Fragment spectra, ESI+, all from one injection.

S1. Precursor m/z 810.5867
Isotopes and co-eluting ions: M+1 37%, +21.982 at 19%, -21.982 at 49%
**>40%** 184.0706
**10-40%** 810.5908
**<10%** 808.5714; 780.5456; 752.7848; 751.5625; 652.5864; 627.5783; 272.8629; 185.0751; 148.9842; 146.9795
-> C46H85NO8P+; most likely C46H84NO8P as [M+H]+. No structure assigned. This scan alone may not settle the call. Retention time: 868 s. CE 20.

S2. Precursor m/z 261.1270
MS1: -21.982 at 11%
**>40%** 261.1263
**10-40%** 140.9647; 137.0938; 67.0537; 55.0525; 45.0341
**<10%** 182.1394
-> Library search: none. Ranked ion formulas (unconfirmed): C11H21N2O3S+ (100% of fragment height). Fragments with one fitting formula: 55.0525 C4H7+, 45.0341 C2H5O+. Retention time: 868 s. CE 20.

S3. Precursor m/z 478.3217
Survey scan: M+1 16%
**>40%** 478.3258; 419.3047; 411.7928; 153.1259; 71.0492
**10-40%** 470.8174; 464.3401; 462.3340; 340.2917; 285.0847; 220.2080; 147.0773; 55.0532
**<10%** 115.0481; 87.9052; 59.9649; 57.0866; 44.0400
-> Best ion formula, uncertain: C24H49NO6P+. This ion alone may not settle the call. Retention time: 868 s. CE 20.

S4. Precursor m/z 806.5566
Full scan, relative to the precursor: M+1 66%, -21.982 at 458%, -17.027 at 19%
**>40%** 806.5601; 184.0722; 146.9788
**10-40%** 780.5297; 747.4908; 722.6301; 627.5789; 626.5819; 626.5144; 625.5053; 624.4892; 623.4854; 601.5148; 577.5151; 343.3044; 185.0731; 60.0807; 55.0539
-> Tentatively the lipid PC 38:6 (C46H80NO8P, [M+H]+). This scan alone may not settle the call. Retention time: 868 s. CE 20.

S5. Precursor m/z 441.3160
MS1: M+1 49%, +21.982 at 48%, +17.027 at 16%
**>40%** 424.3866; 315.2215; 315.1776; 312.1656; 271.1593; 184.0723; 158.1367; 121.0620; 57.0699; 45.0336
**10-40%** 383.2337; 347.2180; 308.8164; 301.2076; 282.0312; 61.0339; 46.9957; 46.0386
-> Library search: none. No confident formula. Fragments with one fitting formula: 57.0699 C4H9+, 45.0336 C2H5O+. Retention time: 868 s. CE 20.

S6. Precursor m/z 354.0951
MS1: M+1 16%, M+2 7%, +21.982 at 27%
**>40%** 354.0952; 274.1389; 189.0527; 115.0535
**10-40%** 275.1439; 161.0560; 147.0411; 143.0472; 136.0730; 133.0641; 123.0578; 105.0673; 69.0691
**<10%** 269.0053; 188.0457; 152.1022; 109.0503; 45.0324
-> The ion is C16H20NO6S+. Retention time: 868 s. CE 20.

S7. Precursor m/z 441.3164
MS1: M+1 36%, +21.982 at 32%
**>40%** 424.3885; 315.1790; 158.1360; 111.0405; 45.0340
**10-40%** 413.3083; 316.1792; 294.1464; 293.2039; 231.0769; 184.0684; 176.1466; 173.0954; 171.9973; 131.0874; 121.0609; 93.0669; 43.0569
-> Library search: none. No confident formula. Fragments with one fitting formula: 45.0340 C2H5O+. Retention time: 868 s. CE 20.

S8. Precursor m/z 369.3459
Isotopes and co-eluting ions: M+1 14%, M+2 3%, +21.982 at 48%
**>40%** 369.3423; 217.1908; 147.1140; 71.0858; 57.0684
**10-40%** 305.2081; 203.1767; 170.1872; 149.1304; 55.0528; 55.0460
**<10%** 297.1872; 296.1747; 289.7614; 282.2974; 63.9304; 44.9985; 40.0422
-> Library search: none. No confident formula. Fragments with one fitting formula: 71.0858 C5H11+, 57.0684 C4H9+, 55.0528 C4H7+. Retention time: 869 s. CE 20.

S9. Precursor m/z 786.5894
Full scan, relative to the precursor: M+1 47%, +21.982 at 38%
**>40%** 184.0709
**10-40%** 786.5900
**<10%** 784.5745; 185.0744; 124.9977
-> Best ion formula, uncertain: C44H85NO8P+. This scan alone may not settle the call. Retention time: 869 s. CE 20.

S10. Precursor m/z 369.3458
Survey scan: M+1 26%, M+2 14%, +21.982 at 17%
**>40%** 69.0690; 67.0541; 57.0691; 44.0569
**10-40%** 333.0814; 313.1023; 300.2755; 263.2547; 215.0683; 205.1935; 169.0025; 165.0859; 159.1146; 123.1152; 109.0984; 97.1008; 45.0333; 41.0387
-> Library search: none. Ranked ion formulas (unconfirmed): C27H45+ (45% of fragment height); C22H45N2O2+ (49% of fragment height). Fragments with one fitting formula: 97.1008 C7H13+, 69.0690 C5H9+, 57.0691 C4H9+, 45.0333 C2H5O+, 41.0387 C3H5+. Retention time: 869 s. CE 20.

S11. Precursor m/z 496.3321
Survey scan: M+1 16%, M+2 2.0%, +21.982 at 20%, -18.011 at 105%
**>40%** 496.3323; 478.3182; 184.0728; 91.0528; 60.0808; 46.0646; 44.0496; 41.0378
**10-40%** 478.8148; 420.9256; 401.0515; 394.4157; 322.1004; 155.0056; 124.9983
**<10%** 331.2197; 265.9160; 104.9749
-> The ion is C24H51NO7P+. This scan alone may not settle the call. Retention time: 869 s. CE 20.

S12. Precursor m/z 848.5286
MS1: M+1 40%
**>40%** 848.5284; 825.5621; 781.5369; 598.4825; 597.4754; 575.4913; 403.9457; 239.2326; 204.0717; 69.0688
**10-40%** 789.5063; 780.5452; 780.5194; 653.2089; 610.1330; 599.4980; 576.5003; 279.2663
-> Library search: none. No confident formula. Fragments with one fitting formula: 69.0688 C5H9+. Retention time: 869 s. CE 20.

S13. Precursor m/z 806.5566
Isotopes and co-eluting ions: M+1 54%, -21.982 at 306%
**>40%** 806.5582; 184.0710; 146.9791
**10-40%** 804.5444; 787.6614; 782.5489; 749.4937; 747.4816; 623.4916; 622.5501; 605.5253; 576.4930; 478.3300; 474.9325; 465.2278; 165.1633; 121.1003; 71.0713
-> Tentatively the lipid PC 38:6 (C46H80NO8P, [M+H]+). This scan alone may not settle the call. Retention time: 869 s. CE 20.

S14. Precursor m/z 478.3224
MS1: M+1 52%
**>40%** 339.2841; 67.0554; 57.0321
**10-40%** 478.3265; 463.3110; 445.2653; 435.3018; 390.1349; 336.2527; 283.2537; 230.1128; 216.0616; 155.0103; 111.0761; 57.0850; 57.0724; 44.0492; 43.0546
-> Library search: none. No confident formula. Fragments with one fitting formula: 67.0554 C5H7+, 57.0321 C3H5O+, 44.0492 C2H6N+, 43.0546 C3H7+. Retention time: 869 s. CE 20.

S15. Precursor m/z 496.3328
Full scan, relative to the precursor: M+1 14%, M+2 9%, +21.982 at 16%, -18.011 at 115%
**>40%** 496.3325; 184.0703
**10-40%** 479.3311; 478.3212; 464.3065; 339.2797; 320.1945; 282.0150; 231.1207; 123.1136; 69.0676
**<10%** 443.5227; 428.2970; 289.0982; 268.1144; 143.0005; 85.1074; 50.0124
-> The ion is C24H51NO7P+. This scan alone may not settle the call. Retention time: 870 s. CE 20.

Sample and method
Source: Homo sapiens
MS platform: Bruker TIMS tof MS
Extract: FASP filtrate
Material: urine
This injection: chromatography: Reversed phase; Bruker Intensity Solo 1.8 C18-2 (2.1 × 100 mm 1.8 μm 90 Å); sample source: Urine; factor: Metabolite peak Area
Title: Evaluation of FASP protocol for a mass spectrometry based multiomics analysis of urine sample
